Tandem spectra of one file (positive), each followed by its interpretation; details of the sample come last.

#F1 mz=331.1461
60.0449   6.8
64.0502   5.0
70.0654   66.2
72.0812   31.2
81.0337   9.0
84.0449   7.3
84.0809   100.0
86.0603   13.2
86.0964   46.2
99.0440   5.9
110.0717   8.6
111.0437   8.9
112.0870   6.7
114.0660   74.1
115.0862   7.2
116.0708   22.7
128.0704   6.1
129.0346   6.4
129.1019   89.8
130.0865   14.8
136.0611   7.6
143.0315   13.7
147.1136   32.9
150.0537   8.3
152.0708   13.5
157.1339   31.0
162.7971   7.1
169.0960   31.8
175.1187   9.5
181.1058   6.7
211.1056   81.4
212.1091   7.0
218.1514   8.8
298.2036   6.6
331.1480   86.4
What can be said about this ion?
Ion C12H24N2NaO7+, likely [M+Na]+ of C12H24N2O7; structure open. Retention time: 0.3 min.
Peak formulas, by exact mass: 331.1480 precursor; 211.1056 C8H16N2NaO3+ (C4H8O4 lost); 169.0960 C8H13N2O2+ (C4H11NaO5 lost); 157.1339 C8H17N2O+ (C4H7NaO6 lost); 152.0708 C8H10NO2+ (C4H14NNaO5 lost); 143.0315 C4H8NaO4+ (C8H16N2O3 lost); 136.0611 C4H10NO4+ (C8H14NNaO3 lost); 130.0865 C6H12NO2+; 129.1019 C6H13N2O+; 128.0704 C6H10NO2+; 115.0862 C5H11N2O+; 111.0437 C6H7O2+; 99.0440 C5H7O2+; 86.0964 C5H12N+; 86.0603 C4H8NO+; 84.0809 C5H10N+; 84.0449 C4H6NO+; 81.0337 C5H5O+; 72.0812 C4H10N+; 70.0654 C4H8N+; 60.0449 C2H6NO+

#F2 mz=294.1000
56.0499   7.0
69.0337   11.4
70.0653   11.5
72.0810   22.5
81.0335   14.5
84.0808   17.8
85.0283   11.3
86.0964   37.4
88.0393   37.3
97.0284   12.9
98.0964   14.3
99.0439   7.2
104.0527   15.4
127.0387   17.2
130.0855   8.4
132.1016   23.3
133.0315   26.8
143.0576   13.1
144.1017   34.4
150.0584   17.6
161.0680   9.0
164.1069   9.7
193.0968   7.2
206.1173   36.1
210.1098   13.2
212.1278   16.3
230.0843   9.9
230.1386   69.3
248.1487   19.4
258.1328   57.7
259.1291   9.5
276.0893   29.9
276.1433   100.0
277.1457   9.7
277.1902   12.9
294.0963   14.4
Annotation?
Mass differences fit H2O to 276.0893. By mass alone: 164.1069 C10H14NO+, 144.1017 C7H14NO2+, 127.0387 C6H7O3+, 99.0439 C5H7O2+, 98.0964 C6H12N+, 97.0284 C5H5O2+, 88.0393 C3H6NO2+, 86.0964 C5H12N+, 85.0283 C4H5O2+, 84.0808 C5H10N+, 81.0335 C5H5O+, 72.0810 C4H10N+, 70.0653 C4H8N+, 69.0337 C4H5O+, 56.0499 C3H6N+. Possible markers: 86.0964 (leucine or isoleucine immonium), 84.0808 (lysine or pipecolate immonium). Retention time: 0.4 min.

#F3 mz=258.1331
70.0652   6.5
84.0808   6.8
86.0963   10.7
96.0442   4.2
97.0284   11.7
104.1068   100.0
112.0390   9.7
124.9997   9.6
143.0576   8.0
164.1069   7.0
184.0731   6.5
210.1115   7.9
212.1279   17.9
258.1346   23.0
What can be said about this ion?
The ion is C12H20NO5+. Likely class: Carboxylic acids and derivatives. This scan alone may not settle the call. Retention time: 0.4 min.
Peak formulas, by exact mass: 258.1346 precursor; 212.1279 C11H18NO3+ (CH2O2 lost); 210.1115 C11H16NO3+ (CH4O2 lost); 164.1069 C10H14NO+ (C2H6O4 lost); 112.0390 C5H6NO2+ (C7H14O3 lost); 104.1068 C5H14NO+ (C7H6O4 lost); 97.0284 C5H5O2+ (C7H15NO3 lost); 96.0442 C5H6NO+ (C7H14O4 lost); 86.0963 C5H12N+ (C7H8O5 lost); 84.0808 C5H10N+ (C7H10O5 lost); 70.0652 C4H8N+ (C8H12O5 lost)

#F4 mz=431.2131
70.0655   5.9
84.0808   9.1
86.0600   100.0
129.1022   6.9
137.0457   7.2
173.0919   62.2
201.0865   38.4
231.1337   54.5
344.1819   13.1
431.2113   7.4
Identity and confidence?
Ion C18H31N4O8+, likely [M+H]+ of C18H30N4O8; structure open. This scan alone may not settle the call. Retention time: 0.4 min.
Peak formulas, by exact mass: 431.2113 precursor; 344.1819 C15H26N3O6+ (C3H5NO2 lost); 231.1337 C10H19N2O4+; 201.0865 C8H13N2O4+; 173.0919 C7H13N2O3+; 137.0457 C5H5N4O+; 129.1022 C6H13N2O+; 86.0600 C4H8NO+; 84.0808 C5H10N+; 70.0655 C4H8N+
Candidates for C18H30N4O8 [M+H]+, with the chance of each: 18% CC(C)C(NC(=O)C1CC(O)CN1C(=O)C1CC(O)CN1C(=O)C(N)CO)C(=O)O (in silico); 82% other

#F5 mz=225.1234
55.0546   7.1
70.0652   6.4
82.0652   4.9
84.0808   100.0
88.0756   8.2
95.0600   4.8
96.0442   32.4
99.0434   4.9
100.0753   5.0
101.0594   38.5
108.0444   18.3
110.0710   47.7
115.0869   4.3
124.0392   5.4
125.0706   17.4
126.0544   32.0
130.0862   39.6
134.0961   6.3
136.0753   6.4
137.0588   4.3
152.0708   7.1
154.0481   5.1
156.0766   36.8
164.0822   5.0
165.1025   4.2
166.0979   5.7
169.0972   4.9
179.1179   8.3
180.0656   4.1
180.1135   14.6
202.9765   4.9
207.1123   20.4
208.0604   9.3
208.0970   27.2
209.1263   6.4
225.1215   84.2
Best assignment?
Mass differences fit NH3 to 208.0970, H2O to 207.1123. By mass alone: 156.0766 C6H10N3O2+, 152.0708 C8H10NO2+, 134.0961 C9H12N+, 130.0862 C6H12NO2+, 124.0392 C6H6NO2+, 108.0444 C6H6NO+, 96.0442 C5H6NO+, 88.0756 C4H10NO+, 84.0808 C5H10N+, 70.0652 C4H8N+, 55.0546 C4H7+. Possible markers: 84.0808 (lysine or pipecolate immonium). Retention time: 0.4 min.

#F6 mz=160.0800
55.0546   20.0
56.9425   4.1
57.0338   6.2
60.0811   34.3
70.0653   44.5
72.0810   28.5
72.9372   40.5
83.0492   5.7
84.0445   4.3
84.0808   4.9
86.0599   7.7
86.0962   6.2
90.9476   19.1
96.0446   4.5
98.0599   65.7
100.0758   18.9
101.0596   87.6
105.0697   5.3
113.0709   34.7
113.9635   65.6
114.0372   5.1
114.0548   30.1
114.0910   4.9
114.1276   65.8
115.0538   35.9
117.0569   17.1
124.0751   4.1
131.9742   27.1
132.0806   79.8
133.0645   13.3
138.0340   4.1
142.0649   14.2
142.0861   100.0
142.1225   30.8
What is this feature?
By mass alone: 100.0758 C5H10NO+, 98.0599 C5H8NO+, 86.0962 C5H12N+, 86.0599 C4H8NO+, 83.0492 C5H7O+, 72.0810 C4H10N+, 70.0653 C4H8N+, 60.0811 C3H10N+, 57.0338 C3H5O+, 55.0546 C4H7+. Possible markers: 70.0653 (proline immonium). Retention time: 0.4 min.

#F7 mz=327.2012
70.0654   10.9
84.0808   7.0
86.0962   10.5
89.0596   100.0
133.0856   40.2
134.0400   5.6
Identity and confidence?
Ranked ion formulas (unconfirmed): C15H27N4O4+, score 0.13. By mass alone: 133.0856 C6H13O3+, 89.0596 C4H9O2+, 86.0962 C5H12N+, 84.0808 C5H10N+, 70.0654 C4H8N+. Possible markers: 133.0856 (polyethylene glycol unit), 89.0596 (polyethylene glycol unit). Retention time: 2.2 min.

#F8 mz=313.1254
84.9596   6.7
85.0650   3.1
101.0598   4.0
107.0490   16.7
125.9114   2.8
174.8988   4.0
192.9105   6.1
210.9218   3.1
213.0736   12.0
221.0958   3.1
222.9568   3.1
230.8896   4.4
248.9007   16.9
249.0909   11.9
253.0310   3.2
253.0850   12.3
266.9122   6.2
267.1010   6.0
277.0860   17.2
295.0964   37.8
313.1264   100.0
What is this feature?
By mass alone: 107.0490 C7H7O+, 101.0598 C5H9O2+, 85.0650 C5H9O+. Retention time: 3.5 min.

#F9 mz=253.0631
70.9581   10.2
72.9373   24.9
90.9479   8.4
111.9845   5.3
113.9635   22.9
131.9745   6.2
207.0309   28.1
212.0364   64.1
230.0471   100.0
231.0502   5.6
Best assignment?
Probably not a sample metabolite as such: iron adduct ion, FeC10H17N2O2+. Retention time: 3.6 min.

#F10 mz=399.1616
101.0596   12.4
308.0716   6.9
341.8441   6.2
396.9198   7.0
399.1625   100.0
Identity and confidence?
The ion is C17H28NaO9+. This scan alone may not settle the call. Retention time: 4.0 min.

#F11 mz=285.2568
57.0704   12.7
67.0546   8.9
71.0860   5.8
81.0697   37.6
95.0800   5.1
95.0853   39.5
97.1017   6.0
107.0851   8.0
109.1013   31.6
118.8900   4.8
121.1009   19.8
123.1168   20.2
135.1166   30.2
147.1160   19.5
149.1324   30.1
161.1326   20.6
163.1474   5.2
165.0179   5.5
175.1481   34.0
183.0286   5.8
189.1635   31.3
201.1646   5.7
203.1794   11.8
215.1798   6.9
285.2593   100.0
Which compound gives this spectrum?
Ranked ion formulas (unconfirmed): C21H33+, score 0.85. Assuming C21H33+: assigned ions: 215.1798 C16H23+, 203.1794 C15H23+, 189.1635 C14H21+, 175.1481 C13H19+, 163.1474 C12H19+, 161.1326 C12H17+, 149.1324 C11H17+, 147.1160 C11H15+, 135.1166 C10H15+, 123.1168 C9H15+, 121.1009 C9H13+, 109.1013 C8H13+, 107.0851 C8H11+, 97.1017 C7H13+, 95.0853 C7H11+, 81.0697 C6H9+, 71.0860 C5H11+, 67.0546 C5H7+, 57.0704 C4H9+. Retention time: 5.8 min.

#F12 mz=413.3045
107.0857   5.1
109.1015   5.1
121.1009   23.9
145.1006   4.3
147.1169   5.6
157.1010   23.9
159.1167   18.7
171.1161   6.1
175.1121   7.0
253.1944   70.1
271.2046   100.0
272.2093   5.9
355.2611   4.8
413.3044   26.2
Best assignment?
The ion is C27H41O3+. This scan alone may not settle the call. Retention time: 6.5 min.
Peak formulas, by exact mass: 413.3044 precursor; 355.2611 C24H35O2+ (C3H6O lost); 271.2046 C19H27O+ (C8H14O2 lost); 253.1944 C19H25+ (C8H16O3 lost); 175.1121 C12H15O+; 171.1161 C13H15+; 159.1167 C12H15+; 157.1010 C12H13+; 147.1169 C11H15+; 145.1006 C11H13+; 121.1009 C9H13+; 109.1015 C8H13+; 107.0857 C8H11+
Candidates for C27H40O3 [M+H]+, with the chance of each: 19% C=C1CCC2(OC1)OC1CC3C4CC=C5CCCC(O)C5(C)C4CCC3(C)C1C2C; 15% Episceptrumgenin, C=C1CCC2(OC1)OC1CC3C4CC=C5CC(O)CCC5(C)C4CCC3(C)C1C2C; 66% other

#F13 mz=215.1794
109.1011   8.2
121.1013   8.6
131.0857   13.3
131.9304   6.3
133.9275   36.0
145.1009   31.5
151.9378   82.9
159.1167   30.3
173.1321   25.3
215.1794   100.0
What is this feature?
The ion is C16H23+. Retention time: 7.2 min.

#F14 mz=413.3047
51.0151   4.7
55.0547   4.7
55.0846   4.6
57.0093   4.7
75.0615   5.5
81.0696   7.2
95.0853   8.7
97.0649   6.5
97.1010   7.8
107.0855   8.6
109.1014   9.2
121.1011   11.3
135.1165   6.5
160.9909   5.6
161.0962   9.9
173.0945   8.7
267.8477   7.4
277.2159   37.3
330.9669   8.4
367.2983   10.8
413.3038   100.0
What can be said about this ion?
Ion C27H41O3+, likely [M+H]+ of C27H40O3; structure open. Retention time: 7.4 min.
Peak formulas, by exact mass: 413.3038 precursor; 367.2983 C26H39O+ (CH2O2 lost); 277.2159 C18H29O2+ (C9H12O lost); 161.0962 C11H13O+; 135.1165 C10H15+; 121.1011 C9H13+; 109.1014 C8H13+; 107.0855 C8H11+; 97.1010 C7H13+; 97.0649 C6H9O+; 95.0853 C7H11+; 81.0696 C6H9+; 55.0547 C4H7+
Candidates, with the chance of each: 29% CC(CCC1OC1(C)C)C1CCC2C3C4OC4C4=CC(=O)CCC4(C)C3CCC12C as [M+H]+; 14% CC(CCC1OC1(C)C)C1CCC2C3C4OC4=C4CC(=O)CCC4(C)C3CCC12C as [M+H]+; 13% CC(CCCC(C)(C)O)C1CCC2C3C=CC4=CC(=O)C5OC5C4(C)C3CCC12C as [M+H]+; 3% C=C(C)C(CCC(C)C1CCC2C3CC(O)C4=CC(=O)CCC4(C)C3CCC12C)OO as [M+H-H2O]+; 41% other

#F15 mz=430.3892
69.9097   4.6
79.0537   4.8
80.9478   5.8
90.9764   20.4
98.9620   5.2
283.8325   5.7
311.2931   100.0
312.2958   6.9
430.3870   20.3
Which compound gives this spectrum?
[M]+ of C25H52NO4; a weak lead is bis(2-hydroxyethyl)-methyl-(2-octadecanoyloxyethyl)azanium, CCCCCCCCCCCCCCCCCC(=O)OCC[N+](C)(CCO)CCO or something close to it. Retention time: 7.7 min.
Peak formulas, by exact mass: 430.3870 precursor; 311.2931 C20H39O2+ (C5H13NO2 lost); 79.0537 C6H7+
Candidates, with the chance of each: 59% bis(2-hydroxyethyl)-methyl-(2-octadecanoyloxyethyl)azanium, CCCCCCCCCCCCCCCCCC(=O)OCC[N+](C)(CCO)CCO as [M]+; 4% 2-(2-prop-2-enoxyethoxy)ethyl octadecanoate, C=CCOCCOCCOC(=O)CCCCCCCCCCCCCCCCC as [M+NH4]+; 3% 2-[2-[2-(methylamino)ethoxy]ethoxy]ethyl octadecanoate, CCCCCCCCCCCCCCCCCC(=O)OCCOCCOCCNC as [M+H]+; 34% other

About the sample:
Source: Rattus
MS platform: Q Exactive
Preparation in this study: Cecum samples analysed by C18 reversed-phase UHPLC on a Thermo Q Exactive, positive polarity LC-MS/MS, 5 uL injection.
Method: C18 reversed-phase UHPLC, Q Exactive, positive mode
Material: cecum
Data set: SEED - Rat Cecum
